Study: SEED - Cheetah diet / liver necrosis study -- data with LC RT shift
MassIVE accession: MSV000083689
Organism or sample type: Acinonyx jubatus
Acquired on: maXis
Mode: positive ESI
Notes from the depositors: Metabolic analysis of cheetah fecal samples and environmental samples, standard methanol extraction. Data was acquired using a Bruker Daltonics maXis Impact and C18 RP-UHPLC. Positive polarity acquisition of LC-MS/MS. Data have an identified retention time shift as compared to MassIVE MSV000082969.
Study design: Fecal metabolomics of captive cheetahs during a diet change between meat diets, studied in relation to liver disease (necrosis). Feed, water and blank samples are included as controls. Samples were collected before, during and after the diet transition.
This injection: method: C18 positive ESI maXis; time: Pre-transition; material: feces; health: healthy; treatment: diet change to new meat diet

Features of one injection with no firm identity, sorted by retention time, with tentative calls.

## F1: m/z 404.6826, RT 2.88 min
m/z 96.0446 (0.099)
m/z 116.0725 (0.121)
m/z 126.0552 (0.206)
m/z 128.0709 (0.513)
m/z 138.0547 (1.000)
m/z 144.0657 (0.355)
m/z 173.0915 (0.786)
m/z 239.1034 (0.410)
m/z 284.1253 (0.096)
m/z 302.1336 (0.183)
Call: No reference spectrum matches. No formula scored well. By mass alone: 144.0657 C6H10NO3+, 128.0709 C6H10NO2+, 126.0552 C6H8NO2+, 96.0446 C5H6NO+.

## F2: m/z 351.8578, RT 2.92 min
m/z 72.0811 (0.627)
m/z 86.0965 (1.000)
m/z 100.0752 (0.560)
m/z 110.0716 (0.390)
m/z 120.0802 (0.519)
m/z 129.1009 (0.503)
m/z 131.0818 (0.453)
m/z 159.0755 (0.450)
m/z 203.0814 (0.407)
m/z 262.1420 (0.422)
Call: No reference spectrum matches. No formula scored well. By mass alone: 131.0818 C5H11N2O2+, 110.0716 C5H8N3+, 86.0965 C5H12N+, 72.0811 C4H10N+.

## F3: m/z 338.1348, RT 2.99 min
m/z 84.0804 (0.144) (C5H10N+)
m/z 110.0701 (0.131)
m/z 120.0810 (1.000) (C8H10N+)
m/z 127.0504 (0.138) (C5H7N2O2+)
m/z 129.1024 (0.255) (C6H13N2O+)
m/z 136.0783 (0.167)
m/z 147.1138 (0.135) (C6H15N2O2+)
m/z 166.0857 (0.303) (C9H12NO2+)
m/z 175.1185 (0.146)
m/z 235.1081 (0.237) (C12H15N2O3+)
Call: Likely formula C15H19N3O6 ([M+H]+, ion C15H20N3O6+).
Chance of each structure for C15H19N3O6 [M+H]+: 0.15 Asp-Gly-Phe, NC(CC(=O)O)C(=O)NCC(=O)NC(Cc1ccccc1)C(=O)O; 0.06 Gly-Asp-Phe, NCC(=O)NC(CC(=O)O)C(=O)NC(Cc1ccccc1)C(=O)O; 0.79 other

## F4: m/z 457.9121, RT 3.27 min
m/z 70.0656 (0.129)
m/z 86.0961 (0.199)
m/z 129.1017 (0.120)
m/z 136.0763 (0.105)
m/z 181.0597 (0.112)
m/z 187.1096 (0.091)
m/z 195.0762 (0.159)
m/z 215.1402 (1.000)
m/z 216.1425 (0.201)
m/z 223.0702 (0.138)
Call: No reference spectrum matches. No formula scored well. By mass alone: 136.0763 C8H10NO+, 86.0961 C5H12N+, 70.0656 C4H8N+.

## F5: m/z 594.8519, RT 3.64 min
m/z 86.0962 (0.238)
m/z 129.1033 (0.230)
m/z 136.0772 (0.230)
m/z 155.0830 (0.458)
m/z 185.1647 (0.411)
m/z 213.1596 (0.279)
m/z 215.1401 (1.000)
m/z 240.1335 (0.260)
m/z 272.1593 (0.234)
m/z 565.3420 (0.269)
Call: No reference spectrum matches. No formula scored well. By mass alone: 86.0962 C5H12N+.

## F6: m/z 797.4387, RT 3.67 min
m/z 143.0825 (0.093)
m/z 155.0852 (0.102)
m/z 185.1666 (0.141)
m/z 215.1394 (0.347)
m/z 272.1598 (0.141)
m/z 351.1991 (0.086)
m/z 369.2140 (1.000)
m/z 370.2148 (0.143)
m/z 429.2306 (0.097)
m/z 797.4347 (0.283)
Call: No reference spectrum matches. No formula scored well. By mass alone: 155.0852 C12H11+.

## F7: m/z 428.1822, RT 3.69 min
m/z 86.0973 (0.080) (C5H12N+)
m/z 103.0540 (0.063) (C8H7+)
m/z 120.0805 (1.000) (C8H10N+)
m/z 121.0850 (0.132)
m/z 166.0847 (0.112)
m/z 200.0710 (0.061) (C12H10NO2+)
m/z 217.0961 (0.115)
m/z 235.1087 (0.219) (C12H15N2O3+)
m/z 263.1014 (0.051)
m/z 281.1129 (0.055) (C13H17N2O5+)
Call: Tentatively Phe-Asp-Phe, NC(Cc1ccccc1)C(=O)NC(CC(=O)O)C(=O)NC(Cc1ccccc1)C(=O)O or a related isomer (C22H25N3O6, [M+H]+).
Chance of each structure for C22H25N3O6 [M+H]+: 0.63 Phe-Asp-Phe, NC(Cc1ccccc1)C(=O)NC(CC(=O)O)C(=O)NC(Cc1ccccc1)C(=O)O; 0.37 other

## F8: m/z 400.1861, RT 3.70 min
m/z 86.0977 (0.232)
m/z 120.0807 (1.000) (C8H10N+)
m/z 121.0843 (0.067)
m/z 147.1146 (0.070)
m/z 162.0936 (0.091)
m/z 166.0869 (0.186) (C9H12NO2+)
m/z 167.0858 (0.071) (C13H11+)
m/z 200.1383 (0.070)
m/z 207.1138 (0.152) (C11H15N2O2+)
m/z 253.1254 (0.088)
Call: [M+H]+ of C21H25N3O5; probably Phe-Ser-Phe, NC(Cc1ccccc1)C(=O)NC(CO)C(=O)NC(Cc1ccccc1)C(=O)O or a near isomer. Likely class: Polypeptides.
Chance of each structure for C21H25N3O5 [M+H]+: 0.71 Phe-Ser-Phe, NC(Cc1ccccc1)C(=O)NC(CO)C(=O)NC(Cc1ccccc1)C(=O)O; 0.29 other

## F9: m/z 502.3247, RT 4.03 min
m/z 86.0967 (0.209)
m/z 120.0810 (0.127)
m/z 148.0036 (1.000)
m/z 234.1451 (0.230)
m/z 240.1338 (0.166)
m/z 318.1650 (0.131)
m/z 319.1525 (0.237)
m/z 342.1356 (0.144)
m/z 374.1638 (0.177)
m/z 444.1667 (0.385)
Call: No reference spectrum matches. No formula scored well. By mass alone: 120.0810 C8H10N+, 86.0967 C5H12N+.
